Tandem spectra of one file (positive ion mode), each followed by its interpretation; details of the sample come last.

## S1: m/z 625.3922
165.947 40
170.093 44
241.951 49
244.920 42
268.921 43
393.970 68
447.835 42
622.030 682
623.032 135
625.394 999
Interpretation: Ion formula probably C34H57O10+. This spectrum alone may not be enough to confirm it. Elutes at 5.4 min.

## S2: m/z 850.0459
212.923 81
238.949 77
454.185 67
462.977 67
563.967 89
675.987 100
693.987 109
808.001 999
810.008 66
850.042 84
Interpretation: Precursor loses C3H6 to 808.001. No formula scored well. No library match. Elutes at 5.8 min.

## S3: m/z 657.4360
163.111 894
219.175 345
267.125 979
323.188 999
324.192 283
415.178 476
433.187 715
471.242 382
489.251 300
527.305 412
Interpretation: The ion is C39H61O8+. Likely class: Benzene and substituted derivatives. (p = 0.92). Elutes at 7.0 min.
Peaks:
  527.305 C31H43O7+
  489.251 C27H37O8+
  471.242 C27H35O7+
  433.187 C23H29O8+
  415.178 C23H27O7+
  267.125 C14H19O5+
  219.175 C15H23O+
  163.111 C11H15O+

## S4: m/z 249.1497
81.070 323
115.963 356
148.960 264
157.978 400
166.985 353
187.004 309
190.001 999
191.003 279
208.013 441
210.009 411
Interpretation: Ion formula probably C15H21O3+. This scan alone may not settle the call. Some main peaks are unassigned, so the spectrum may be mixed. Elutes at 7.5 min.

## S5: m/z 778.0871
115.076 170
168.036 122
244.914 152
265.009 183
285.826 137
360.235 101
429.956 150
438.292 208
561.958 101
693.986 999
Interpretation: By mass alone: 115.076 C6H11O2+. No formula scored well. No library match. Elutes at 8.2 min.

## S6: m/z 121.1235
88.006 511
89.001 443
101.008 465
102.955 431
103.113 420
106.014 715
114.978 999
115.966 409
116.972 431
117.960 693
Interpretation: Precursor loses H2O to 103.113. By mass alone: 103.113 C6H15O+. No formula scored well. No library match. Elutes at 8.2 min.

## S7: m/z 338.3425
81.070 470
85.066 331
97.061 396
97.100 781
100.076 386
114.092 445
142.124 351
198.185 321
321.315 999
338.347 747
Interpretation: Tentatively the lipid FA 22:1 amide (C22H43NO, [M+H]+). Elutes at 8.3 min.

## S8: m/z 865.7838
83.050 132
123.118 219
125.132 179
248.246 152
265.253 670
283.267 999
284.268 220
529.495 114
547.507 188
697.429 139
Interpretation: Ion formula probably C54H105O7+. This scan alone may not settle the call. Some main peaks are unassigned, so the spectrum may be mixed. Elutes at 9.2 min.

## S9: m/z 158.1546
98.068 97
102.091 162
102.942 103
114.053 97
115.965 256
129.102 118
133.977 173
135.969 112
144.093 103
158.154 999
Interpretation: Ion formula probably C9H20NO+. Elutes at 9.9 min.

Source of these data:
Acquired on: maXis
Study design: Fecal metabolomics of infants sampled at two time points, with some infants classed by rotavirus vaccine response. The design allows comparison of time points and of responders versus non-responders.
Run type: blank
Data set: CMI - UVA Fecal Metabolomics 10.11.2018
